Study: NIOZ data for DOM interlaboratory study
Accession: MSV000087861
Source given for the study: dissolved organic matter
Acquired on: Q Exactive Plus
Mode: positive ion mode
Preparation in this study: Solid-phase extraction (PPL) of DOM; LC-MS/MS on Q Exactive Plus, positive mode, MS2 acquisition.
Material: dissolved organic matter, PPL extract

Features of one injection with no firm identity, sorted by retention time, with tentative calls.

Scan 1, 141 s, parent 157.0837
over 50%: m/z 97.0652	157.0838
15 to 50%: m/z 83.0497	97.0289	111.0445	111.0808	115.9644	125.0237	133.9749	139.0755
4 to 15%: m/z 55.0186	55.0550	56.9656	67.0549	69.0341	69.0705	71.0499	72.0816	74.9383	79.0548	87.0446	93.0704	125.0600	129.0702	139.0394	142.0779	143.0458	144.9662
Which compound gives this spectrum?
Low-mass fragments fit 111.0445 C6H7O2+, 97.0289 C5H5O2+, 87.0446 C4H7O2+, 83.0497 C5H7O+. No confident formula. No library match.

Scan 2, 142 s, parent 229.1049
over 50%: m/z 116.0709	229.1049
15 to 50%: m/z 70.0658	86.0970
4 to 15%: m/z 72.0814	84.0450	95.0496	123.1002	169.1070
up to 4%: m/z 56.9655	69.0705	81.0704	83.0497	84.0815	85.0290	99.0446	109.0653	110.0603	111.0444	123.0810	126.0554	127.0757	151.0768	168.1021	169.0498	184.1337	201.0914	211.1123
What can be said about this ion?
Low-mass fragments fit 169.0498 C8H9O4+, 110.0603 C6H8NO+, 86.0970 C5H12N+, 84.0815 C5H10N+, 84.0450 C4H6NO+, 72.0814 C4H10N+, 70.0658 C4H8N+, 69.0705 C5H9+. Commonly read as 86.0970 (leucine or isoleucine immonium), 70.0658 (proline immonium), though other structures fit. No confident formula. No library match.

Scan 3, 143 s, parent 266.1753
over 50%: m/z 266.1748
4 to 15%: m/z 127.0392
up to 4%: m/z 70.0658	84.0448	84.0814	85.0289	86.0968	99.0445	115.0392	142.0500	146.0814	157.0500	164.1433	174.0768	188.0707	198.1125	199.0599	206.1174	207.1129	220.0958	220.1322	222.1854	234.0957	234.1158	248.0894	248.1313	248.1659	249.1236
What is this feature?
Composition C15H24NO3+; not identified further. A better scan would help confirm this. Estimated probability 0.96.
Peaks:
  70.0658 C4H8N+
  84.0448 C4H6NO+
  84.0814 C5H10N+
  85.0289 C4H5O2+
  86.0968 C5H12N+
  99.0445 C5H7O2+
  115.0392 C5H7O3+
  127.0392 C6H7O3+
  142.0500 C6H8NO3+
  146.0814 C6H12NO3+
  164.1433 C11H18N+
  198.1125 C10H16NO3+ (C5H8 lost)
  206.1174 C12H16NO2+ (C3H8O lost)
  222.1854 C14H24NO+ (CO2 lost)
  248.1659 C15H22NO2+ (H2O lost)
  266.1748 C15H24NO3+ (precursor)

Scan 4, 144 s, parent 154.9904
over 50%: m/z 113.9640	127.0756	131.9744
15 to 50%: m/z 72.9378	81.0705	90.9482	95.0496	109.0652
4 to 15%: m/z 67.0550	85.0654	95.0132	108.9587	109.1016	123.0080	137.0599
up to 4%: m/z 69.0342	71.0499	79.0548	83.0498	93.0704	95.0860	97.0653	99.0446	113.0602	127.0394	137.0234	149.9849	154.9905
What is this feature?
Probably not a sample metabolite as such: iron adduct ion, FeC4H7N2O+. Estimated probability 0.96.

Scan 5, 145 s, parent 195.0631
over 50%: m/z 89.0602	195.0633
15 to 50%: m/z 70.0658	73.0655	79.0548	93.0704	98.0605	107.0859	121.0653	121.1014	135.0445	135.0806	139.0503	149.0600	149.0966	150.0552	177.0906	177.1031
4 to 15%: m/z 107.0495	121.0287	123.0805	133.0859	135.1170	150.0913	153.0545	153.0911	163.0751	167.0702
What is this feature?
Low-mass fragments fit 150.0552 C8H8NO2+, 139.0503 C6H7N2O2+, 123.0805 C8H11O+, 93.0704 C7H9+, 89.0602 C4H9O2+, 79.0548 C6H7+, 73.0655 C4H9O+. Commonly read as 89.0602 (polyethylene glycol unit), though other structures fit. No confident formula. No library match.

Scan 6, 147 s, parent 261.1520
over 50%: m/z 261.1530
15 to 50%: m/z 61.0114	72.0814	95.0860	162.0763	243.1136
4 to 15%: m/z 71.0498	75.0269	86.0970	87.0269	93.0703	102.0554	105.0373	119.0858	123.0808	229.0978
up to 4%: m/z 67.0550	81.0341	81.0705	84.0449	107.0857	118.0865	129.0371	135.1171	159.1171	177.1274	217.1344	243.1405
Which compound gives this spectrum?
Low-mass fragments fit 118.0865 C5H12NO2+, 95.0860 C7H11+, 81.0705 C6H9+, 72.0814 C4H10N+, 71.0498 C4H7O+. No confident formula. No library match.

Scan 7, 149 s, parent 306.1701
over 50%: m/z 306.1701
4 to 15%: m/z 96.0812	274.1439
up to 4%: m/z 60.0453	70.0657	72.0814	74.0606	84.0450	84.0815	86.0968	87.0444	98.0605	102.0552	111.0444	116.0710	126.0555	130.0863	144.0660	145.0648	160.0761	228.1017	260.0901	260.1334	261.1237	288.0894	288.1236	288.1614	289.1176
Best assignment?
Composition C17H24NO4+; not identified further. A better scan would help confirm this. Estimated probability 0.96.
Peaks:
  60.0453 C2H6NO+
  70.0657 C4H8N+
  72.0814 C4H10N+
  74.0606 C3H8NO+
  84.0450 C4H6NO+
  84.0815 C5H10N+
  86.0968 C5H12N+
  87.0444 C4H7O2+
  96.0812 C6H10N+
  98.0605 C5H8NO+
  102.0552 C4H8NO2+
  111.0444 C6H7O2+
  116.0710 C5H10NO2+
  126.0555 C6H8NO2+
  130.0863 C6H12NO2+
  144.0660 C6H10NO3+
  145.0648 C10H9O+
  160.0761 C10H10NO+
  228.1017 C14H14NO2+ (C3H10O2 lost)
  274.1439 C16H20NO3+ (CH4O lost)
  306.1701 C17H24NO4+ (precursor)

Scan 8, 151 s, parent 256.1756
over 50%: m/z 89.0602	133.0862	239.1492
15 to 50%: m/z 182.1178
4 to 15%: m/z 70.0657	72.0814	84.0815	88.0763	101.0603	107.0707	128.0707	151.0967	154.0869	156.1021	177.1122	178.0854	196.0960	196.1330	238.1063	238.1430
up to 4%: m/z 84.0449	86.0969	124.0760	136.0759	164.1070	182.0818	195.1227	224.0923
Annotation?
Likely pentaethylene glycol, OCCOCCOCCOCCOCCO (C10H22O6, [M+NH4]+). Likely class: Organooxygen compounds. Estimated probability 0.87.
Candidates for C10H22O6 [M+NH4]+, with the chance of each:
  pentaethylene glycol, OCCOCCOCCOCCOCCO: 0.87
  something else: 0.13
Peaks:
  89.0602 C4H9O2+
  101.0603 C5H9O2+
  107.0707 C4H11O3+
  133.0862 C6H13O3+
  151.0967 C6H15O4+
  154.0869 C8H12NO2+
  156.1021 C8H14NO2+
  177.1122 C8H17O4+ (C2H9NO2 lost)
  239.1492 C10H23O6+ (NH3 lost)
